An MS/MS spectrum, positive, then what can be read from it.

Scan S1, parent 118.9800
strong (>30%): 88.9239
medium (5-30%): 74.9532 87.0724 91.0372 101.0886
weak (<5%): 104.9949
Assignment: Reads as inorganic or metal-containing ion. This scan alone may not settle the call. Estimated probability 0.78. Retention time: 0.8 min.

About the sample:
Sample origin: Homo sapiens
Acquired on: LTQ Orbitrap Velos (Thermo Scientific)
Sample: material: maternal plasma
Study: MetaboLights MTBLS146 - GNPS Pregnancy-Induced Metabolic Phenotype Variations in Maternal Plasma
Keywords: Homo sapiens
